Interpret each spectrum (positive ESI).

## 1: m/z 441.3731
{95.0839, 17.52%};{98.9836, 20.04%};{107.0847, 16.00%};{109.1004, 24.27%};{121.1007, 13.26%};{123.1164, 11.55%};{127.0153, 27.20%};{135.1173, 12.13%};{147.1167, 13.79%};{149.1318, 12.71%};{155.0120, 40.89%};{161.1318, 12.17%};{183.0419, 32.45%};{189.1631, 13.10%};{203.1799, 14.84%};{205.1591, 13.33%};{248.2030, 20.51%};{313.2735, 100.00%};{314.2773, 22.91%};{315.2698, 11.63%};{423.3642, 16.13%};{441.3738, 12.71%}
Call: Low-mass fragments fit 161.1318 C12H17+, 149.1318 C11H17+, 147.1167 C11H15+, 123.1164 C9H15+, 121.1007 C9H13+. Retention time: 467 s.

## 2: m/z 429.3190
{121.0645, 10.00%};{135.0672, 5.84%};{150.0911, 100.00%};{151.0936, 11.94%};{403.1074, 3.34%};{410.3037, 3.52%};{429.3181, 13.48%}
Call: Low-mass fragments fit 150.0911 C9H12NO+, 121.0645 C8H9O+. Retention time: 467 s.

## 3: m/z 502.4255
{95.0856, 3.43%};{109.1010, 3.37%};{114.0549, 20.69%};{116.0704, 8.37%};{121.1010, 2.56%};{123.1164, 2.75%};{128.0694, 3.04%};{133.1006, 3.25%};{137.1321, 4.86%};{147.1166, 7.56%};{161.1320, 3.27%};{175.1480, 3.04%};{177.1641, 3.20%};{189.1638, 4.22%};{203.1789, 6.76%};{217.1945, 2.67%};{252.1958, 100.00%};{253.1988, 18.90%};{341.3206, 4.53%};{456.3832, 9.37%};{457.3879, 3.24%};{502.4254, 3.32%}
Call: Formula candidates: C32H56NO3+, score 0.82. Under C32H56NO3+: assigned ions: 456.3832 C30H50NO2+, 341.3206 C25H41+, 252.1958 C15H26NO2+, 203.1789 C15H23+, 189.1638 C14H21+, 147.1166 C11H15+, 137.1321 C10H17+. Retention time: 471 s.

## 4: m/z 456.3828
{95.0861, 7.31%} C7H11+;{105.0691, 10.04%} C8H9+;{107.0860, 6.61%} C8H11+;{109.1018, 11.10%} C8H13+;{114.0549, 19.40%} C5H8NO2+;{116.0699, 16.50%} C5H10NO2+;{119.0851, 7.60%} C9H11+;{128.0699, 7.36%} C6H10NO2+;{133.1003, 11.47%} C10H13+;{135.1163, 8.20%} C10H15+;{137.1327, 17.13%} C10H17+;{147.1176, 22.89%} C11H15+;{161.1323, 10.59%} C12H17+;{189.1643, 7.66%} C14H21+;{203.1810, 10.85%};{252.1958, 100.00%} C15H26NO2+;{253.2010, 15.26%};{286.0701, 13.79%};{341.3215, 9.77%};{410.1962, 20.34%};{454.3664, 16.32%};{456.3825, 23.58%} precursor
Call: Tentative composition C30H50NO2+. Confidence 0.66. Retention time: 472 s.

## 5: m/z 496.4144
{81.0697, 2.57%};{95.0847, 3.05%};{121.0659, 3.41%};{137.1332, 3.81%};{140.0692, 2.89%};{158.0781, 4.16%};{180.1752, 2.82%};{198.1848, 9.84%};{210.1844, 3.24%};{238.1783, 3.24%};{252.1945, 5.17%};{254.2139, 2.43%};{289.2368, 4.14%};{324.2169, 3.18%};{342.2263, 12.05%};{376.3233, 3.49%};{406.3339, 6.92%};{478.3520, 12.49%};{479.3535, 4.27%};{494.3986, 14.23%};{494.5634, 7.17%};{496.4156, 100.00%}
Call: Low-mass fragments fit 81.0697 C6H9+. Retention time: 480 s.

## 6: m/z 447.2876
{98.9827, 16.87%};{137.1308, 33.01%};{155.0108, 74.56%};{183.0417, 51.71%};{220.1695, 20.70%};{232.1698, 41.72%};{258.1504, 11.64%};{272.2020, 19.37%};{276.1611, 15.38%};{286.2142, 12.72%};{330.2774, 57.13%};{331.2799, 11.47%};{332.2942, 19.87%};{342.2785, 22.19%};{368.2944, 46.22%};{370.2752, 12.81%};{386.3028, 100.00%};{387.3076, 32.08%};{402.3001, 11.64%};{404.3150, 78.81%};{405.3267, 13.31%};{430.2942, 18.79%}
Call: Tentative composition C23H44O6P+. This ion alone may not settle the call. Retention time: 481 s.

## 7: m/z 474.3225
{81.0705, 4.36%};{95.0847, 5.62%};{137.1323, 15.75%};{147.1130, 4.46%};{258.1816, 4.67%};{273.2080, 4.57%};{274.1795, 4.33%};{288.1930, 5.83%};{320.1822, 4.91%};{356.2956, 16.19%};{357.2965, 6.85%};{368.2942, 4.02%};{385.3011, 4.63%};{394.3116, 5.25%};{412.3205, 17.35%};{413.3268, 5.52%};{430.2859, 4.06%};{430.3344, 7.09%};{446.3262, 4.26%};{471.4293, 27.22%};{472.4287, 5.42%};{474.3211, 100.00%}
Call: Mass differences fit CO to 446.3262. Low-mass fragments fit 147.1130 C6H15N2O2+, 137.1323 C10H17+. Retention time: 482 s.

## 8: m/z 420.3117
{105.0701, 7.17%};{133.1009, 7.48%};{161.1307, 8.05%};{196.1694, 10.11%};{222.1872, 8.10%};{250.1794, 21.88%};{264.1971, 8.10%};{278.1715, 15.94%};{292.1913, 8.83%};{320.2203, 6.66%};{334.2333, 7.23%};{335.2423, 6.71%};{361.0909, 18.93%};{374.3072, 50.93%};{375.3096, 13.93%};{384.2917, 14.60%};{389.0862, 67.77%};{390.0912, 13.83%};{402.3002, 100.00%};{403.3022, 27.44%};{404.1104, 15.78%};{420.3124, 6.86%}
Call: Tentative composition C25H42NO4+. Retention time: 485 s.

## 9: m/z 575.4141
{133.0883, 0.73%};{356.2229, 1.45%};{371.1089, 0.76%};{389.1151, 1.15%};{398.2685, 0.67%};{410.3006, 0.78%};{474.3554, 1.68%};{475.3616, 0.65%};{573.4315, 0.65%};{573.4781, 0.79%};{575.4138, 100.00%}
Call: Tentative composition C29H60NaO9+. This ion alone may not settle the call. Retention time: 487 s.

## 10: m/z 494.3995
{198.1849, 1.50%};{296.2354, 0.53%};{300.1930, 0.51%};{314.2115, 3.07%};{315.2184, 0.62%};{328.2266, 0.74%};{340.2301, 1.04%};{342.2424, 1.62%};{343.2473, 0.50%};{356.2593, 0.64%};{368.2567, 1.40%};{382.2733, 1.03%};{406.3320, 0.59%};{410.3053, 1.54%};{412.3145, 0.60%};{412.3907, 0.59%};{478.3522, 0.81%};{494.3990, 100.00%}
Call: Formula candidates: C33H52NO2+, score 0.85. Under C33H52NO2+: peaks explained: 410.3053 C27H40NO2+, 382.2733 C25H36NO2+, 368.2567 C24H34NO2+, 342.2424 C22H32NO2+, 328.2266 C21H30NO2+, 314.2115 C20H28NO2+, 198.1849 C12H24NO+. Retention time: 488 s.

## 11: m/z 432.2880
{121.0684, 1.27%};{150.0915, 12.94%} C9H12NO+;{151.0949, 1.91%};{403.0982, 4.69%};{430.3281, 1.36%};{430.3720, 2.79%};{432.2867, 100.00%} precursor
Call: Ion C27H39NNaO2+, likely [M+Na]+ of C27H39NO2; structure open. This ion alone may not settle the call. Confidence 0.86. Retention time: 490 s.

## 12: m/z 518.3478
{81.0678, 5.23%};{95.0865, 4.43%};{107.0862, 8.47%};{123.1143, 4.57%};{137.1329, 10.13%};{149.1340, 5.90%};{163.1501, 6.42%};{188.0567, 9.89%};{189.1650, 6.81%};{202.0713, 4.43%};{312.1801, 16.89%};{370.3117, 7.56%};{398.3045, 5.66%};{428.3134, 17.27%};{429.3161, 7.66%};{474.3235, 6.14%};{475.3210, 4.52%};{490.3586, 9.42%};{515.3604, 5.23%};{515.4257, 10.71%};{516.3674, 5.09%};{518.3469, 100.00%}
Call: Tentative composition C30H48NO6+. Retention time: 493 s.

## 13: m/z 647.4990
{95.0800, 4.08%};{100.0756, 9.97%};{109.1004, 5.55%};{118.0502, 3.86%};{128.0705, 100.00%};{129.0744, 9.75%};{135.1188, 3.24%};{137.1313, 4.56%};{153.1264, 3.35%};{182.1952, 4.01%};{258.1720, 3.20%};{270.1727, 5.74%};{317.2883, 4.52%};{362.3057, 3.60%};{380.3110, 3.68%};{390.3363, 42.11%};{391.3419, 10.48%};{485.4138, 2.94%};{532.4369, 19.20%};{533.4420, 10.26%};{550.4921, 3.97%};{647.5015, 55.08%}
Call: Low-mass fragments fit 128.0705 C6H10NO2+, 100.0756 C5H10NO+. Retention time: 495 s.

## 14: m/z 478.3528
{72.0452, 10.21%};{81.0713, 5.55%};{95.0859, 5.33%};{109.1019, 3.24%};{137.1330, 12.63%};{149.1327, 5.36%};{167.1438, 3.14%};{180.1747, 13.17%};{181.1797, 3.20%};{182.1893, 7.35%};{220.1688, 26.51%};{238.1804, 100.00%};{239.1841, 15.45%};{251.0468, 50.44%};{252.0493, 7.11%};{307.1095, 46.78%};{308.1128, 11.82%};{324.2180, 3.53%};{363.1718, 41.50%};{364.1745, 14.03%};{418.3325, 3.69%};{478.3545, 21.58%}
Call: Tentative composition C28H48NO5+. This ion alone may not settle the call. Retention time: 496 s.

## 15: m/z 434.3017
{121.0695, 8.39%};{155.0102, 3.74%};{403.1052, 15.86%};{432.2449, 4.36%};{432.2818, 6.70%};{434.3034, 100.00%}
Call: Composition C27H41NNaO2+; not identified further. This ion alone may not settle the call. Retention time: 500 s.

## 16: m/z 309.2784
{79.0561, 3.10%};{81.0691, 4.87%} C6H9+;{83.0870, 3.23%};{95.0862, 16.61%} C7H11+;{107.0854, 15.17%} C8H11+;{109.1014, 20.75%} C8H13+;{121.1003, 15.69%} C9H13+;{123.1169, 16.71%} C9H15+;{135.1175, 21.42%} C10H15+;{137.1318, 9.53%} C10H17+;{147.1138, 3.29%};{149.1327, 43.97%} C11H17+;{150.1393, 7.71%};{163.1479, 100.00%} C12H19+;{164.1512, 11.33%};{177.1627, 9.11%} C13H21+;{191.1788, 20.37%} C14H23+;{205.1949, 34.96%} C15H25+;{206.1992, 6.59%};{217.1936, 3.83%};{291.2665, 19.26%};{292.2715, 3.96%}
Call: [M+H]+ of C20H36O2; best candidate, uncertain: Sclareol, C=CC(C)(O)CCC1C(C)(O)CCC2C(C)(C)CCCC21C. Class: Prenol lipids. Confidence 0.57. Retention time: 503 s.
Ranked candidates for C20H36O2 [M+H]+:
- Sclareol, C=CC(C)(O)CCC1C(C)(O)CCC2C(C)(C)CCCC21C: 0.57
- CC1(CCO)CCC2C(C)(CCC3C(C)(C)CCCC32C)O1: 0.04
- CC(O)C1(C)CCC2C(C)(CCC3C(C)(C)CCCC32C)O1 (in silico): 0.04
- other: 0.35

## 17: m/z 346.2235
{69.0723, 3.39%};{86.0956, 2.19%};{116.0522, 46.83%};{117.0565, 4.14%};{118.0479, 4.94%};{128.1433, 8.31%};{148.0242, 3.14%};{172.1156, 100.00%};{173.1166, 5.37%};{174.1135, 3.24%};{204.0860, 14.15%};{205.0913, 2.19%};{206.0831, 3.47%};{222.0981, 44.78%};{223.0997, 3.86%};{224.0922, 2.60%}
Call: Low-mass fragments fit 128.1433 C8H18N+. Formula candidates: C18H36NOS2+, score 0.29. Retention time: 503 s.

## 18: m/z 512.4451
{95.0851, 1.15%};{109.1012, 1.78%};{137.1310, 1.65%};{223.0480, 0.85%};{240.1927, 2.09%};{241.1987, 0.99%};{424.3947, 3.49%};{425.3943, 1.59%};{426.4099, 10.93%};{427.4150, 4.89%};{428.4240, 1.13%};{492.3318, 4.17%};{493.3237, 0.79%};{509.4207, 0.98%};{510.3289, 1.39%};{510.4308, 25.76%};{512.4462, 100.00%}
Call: Formula candidates: C34H58NO2+, score 0.63. The first would be C34H57NO2 as [M+H]+. Under C34H58NO2+: fragment formulas: 428.4240 C30H54N+, 426.4099 C30H52N+, 424.3947 C30H50N+, 109.1012 C8H13+, 95.0851 C7H11+. Retention time: 507 s.

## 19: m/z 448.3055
{81.0704, 2.80%};{95.0855, 4.40%} C7H11+;{112.0384, 2.83%};{137.1324, 48.54%} C10H17+;{138.1351, 6.37%};{140.0351, 4.77%};{158.0435, 7.53%};{170.0438, 2.91%};{190.1589, 4.81%} C13H20N+;{206.1537, 27.44%} C13H20NO+;{207.1574, 3.43%};{220.1717, 3.30%};{232.1686, 6.06%} C15H22NO+;{234.1481, 14.67%} C14H20NO2+;{235.1523, 2.60%};{238.1087, 3.71%};{250.1797, 96.24%} C15H24NO2+;{251.1833, 19.07%};{266.1747, 5.63%} C15H24NO3+;{294.1702, 100.00%} C16H24NO4+;{295.1725, 15.80%};{448.3051, 16.89%} precursor
Call: Tentative composition C26H42NO5+. A better scan would help confirm this. Confidence 0.75. Retention time: 507 s.

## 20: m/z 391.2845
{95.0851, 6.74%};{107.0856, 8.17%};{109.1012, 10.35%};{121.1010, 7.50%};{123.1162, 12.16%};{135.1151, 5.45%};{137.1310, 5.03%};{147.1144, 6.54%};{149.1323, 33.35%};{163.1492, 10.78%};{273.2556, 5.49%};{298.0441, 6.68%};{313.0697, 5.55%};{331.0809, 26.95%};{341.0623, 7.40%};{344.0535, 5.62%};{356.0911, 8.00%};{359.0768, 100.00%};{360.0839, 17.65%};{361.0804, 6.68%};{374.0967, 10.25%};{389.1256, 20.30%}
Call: Tentative composition C24H39O4+. Some main peaks are unassigned, so the spectrum may be mixed. Retention time: 511 s.

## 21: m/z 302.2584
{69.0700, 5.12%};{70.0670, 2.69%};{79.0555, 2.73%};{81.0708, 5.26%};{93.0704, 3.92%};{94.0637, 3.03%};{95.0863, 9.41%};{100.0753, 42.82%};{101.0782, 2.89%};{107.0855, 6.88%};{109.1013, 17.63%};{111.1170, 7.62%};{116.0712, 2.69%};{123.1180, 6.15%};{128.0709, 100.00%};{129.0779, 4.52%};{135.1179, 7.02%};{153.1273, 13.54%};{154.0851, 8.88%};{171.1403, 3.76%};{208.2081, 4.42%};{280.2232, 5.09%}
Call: Low-mass fragments fit 111.1170 C8H15+, 109.1013 C8H13+, 107.0855 C8H11+, 100.0753 C5H10NO+, 69.0700 C5H9+. Retention time: 517 s.

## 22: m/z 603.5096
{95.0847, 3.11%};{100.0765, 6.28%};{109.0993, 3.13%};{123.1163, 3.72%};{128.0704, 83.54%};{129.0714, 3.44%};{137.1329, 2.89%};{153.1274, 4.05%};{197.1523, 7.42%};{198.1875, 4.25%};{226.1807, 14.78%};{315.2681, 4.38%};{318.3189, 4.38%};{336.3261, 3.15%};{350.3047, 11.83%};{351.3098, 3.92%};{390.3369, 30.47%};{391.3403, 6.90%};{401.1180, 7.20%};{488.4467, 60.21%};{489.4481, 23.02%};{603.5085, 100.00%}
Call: Formula candidates: C37H67N2O4+, score 0.75. Under C37H67N2O4+: peaks explained: 488.4467 C32H58NO2+, 390.3369 C25H44NO2+, 350.3047 C22H40NO2+, 315.2681 C22H35O+, 226.1807 C13H24NO2+, 153.1274 C10H17O+, 128.0704 C6H10NO2+, 123.1163 C9H15+, 100.0765 C5H10NO+. Retention time: 518 s.

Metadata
Source given for the study: food metagenome
Acquired on: maXis
Study design: Global FoodOmics survey of fruit and vegetable metabolomes from many different foods, extracted with ethanol and profiled by untargeted LC-MS/MS. Each food item is a separate sample, with blanks and a standard mix as controls.
Extract: ethanol
Method: dilution 1x
Material: polluted grapefruit outer skin, washed, unexposed to air
Dataset: GFOP - Food - Plate16 fruit/veg
